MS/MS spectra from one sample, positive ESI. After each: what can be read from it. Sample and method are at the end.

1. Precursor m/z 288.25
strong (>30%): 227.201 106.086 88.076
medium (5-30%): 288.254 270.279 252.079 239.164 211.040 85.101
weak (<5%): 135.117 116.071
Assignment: Fragments with one fitting formula: 88.076 C4H10NO+, 85.101 C6H13+. No formula scored well. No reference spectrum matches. It comes off at 9.2 min.

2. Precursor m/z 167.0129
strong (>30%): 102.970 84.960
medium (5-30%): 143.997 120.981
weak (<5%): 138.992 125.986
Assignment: Reads as inorganic or metal-containing ion. (p = 0.80). It comes off at 9.2 min.

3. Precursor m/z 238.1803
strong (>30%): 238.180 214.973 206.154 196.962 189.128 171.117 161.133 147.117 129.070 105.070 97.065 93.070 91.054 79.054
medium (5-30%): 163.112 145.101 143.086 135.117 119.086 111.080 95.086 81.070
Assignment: Fragments with one fitting formula: 163.112 C11H15O+, 161.133 C12H17+, 147.117 C11H15+, 135.117 C10H15+, 119.086 C9H11+, 111.080 C7H11O+, 105.070 C8H9+, 97.065 C6H9O+, 95.086 C7H11+, 93.070 C7H9+, 91.054 C7H7+, 81.070 C6H9+, 79.054 C6H7+. No formula scored well. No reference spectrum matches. It comes off at 9.1 min.

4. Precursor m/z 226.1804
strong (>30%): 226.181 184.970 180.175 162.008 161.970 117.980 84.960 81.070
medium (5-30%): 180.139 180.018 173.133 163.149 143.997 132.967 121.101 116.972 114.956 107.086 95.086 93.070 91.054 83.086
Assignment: Fragments with one fitting formula: 163.149 C12H19+, 121.101 C9H13+, 107.086 C8H11+, 95.086 C7H11+, 93.070 C7H9+, 83.086 C6H11+, 81.070 C6H9+. No formula scored well. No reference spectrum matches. It comes off at 9.1 min.

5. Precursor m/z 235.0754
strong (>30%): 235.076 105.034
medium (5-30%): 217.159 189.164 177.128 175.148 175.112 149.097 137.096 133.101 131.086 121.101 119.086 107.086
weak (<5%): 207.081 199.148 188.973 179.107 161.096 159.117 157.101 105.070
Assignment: Fragments with one fitting formula: 131.086 C10H11+. No formula scored well. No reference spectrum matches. It comes off at 9.1 min.

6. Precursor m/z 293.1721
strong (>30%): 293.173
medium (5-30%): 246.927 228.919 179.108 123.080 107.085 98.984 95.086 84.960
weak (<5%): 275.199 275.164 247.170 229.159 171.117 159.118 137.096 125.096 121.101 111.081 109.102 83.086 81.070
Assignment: Fragments with one fitting formula: 137.096 C9H13O+, 123.080 C8H11O+, 121.101 C9H13+, 111.081 C7H11O+, 109.102 C8H13+, 107.085 C8H11+, 95.086 C7H11+, 83.086 C6H11+, 81.070 C6H9+. No formula scored well. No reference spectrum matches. It comes off at 9.1 min.

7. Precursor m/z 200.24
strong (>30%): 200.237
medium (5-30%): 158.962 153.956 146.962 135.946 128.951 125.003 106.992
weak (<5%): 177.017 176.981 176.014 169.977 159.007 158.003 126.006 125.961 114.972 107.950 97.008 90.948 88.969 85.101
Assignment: Reads as inorganic or metal-containing ion. A better scan would help confirm this. (p = 0.78). It comes off at 9.1 min.

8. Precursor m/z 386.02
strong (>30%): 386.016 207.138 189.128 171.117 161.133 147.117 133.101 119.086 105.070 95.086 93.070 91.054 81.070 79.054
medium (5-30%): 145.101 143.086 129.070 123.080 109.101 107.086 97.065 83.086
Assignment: Fragments with one fitting formula: 171.117 C13H15+, 161.133 C12H17+, 147.117 C11H15+, 145.101 C11H13+, 143.086 C11H11+, 133.101 C10H13+, 129.070 C10H9+, 123.080 C8H11O+, 119.086 C9H11+, 109.101 C8H13+, 107.086 C8H11+, 105.070 C8H9+, 97.065 C6H9O+, 95.086 C7H11+, 93.070 C7H9+, 91.054 C7H7+, 83.086 C6H11+, 81.070 C6H9+, 79.054 C6H7+. No formula scored well. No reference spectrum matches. It comes off at 9.1 min.

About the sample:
MS platform: Q-Exactive
Run type: medium control
Material: culture dissolved organic matter
Extract: unfiltered
Dataset: Pseudonitzschia Metabolomes
Tags: Pseudonitzschia, DOM, Non-targted metabolomics
